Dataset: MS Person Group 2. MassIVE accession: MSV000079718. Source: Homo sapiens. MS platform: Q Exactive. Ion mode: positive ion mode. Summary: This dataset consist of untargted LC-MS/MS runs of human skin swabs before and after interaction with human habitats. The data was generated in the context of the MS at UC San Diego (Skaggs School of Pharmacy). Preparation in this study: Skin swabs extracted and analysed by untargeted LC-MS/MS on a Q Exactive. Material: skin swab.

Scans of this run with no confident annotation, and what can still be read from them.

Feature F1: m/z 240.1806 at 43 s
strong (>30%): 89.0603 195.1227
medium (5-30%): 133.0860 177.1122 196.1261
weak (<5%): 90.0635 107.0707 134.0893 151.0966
Likely 3,6,9,12-Tetraoxatetradecan-1-ol, CCOCCOCCOCCOCCO (C10H22O5, [M+NH4]+). Class: Organooxygen compounds.
Possible structures for C10H22O5 [M+NH4]+ (probability): 3,6,9,12-Tetraoxatetradecan-1-ol, CCOCCOCCOCCOCCO (73%); something else (27%)
Annotated peaks: 195.1227 C8H19O5+ (C2H7N lost); 177.1122 C8H17O4+ (C2H9NO lost); 151.0966 C6H15O4+ (piece *OCCOCCOCCO); 107.0707 C4H11O3+ (piece *OCCOCCO); 89.0603 C4H9O2+

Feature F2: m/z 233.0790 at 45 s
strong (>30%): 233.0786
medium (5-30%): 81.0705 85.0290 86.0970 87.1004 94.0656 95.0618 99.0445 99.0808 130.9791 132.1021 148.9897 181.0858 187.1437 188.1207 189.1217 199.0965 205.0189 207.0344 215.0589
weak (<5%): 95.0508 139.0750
Low-mass fragments fit 99.0808 C6H11O+, 99.0445 C5H7O2+, 94.0656 C6H8N+, 86.0970 C5H12N+, 85.0290 C4H5O2+, 81.0705 C6H9+. Possible markers: 86.0970 (leucine or isoleucine immonium).

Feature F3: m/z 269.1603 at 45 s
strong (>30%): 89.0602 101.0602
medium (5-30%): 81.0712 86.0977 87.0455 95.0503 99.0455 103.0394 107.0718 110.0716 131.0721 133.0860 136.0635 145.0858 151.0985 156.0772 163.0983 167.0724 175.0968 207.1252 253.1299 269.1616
Low-mass fragments fit 163.0983 C8H11N4+, 156.0772 C6H10N3O2+, 133.0860 C6H13O3+, 110.0716 C5H8N3+, 89.0602 C4H9O2+. Possible markers: 133.0860 (polyethylene glycol unit), 110.0716 (histidine immonium), 89.0602 (polyethylene glycol unit). Formula candidates: C12H21N4O3+, score 0.20.
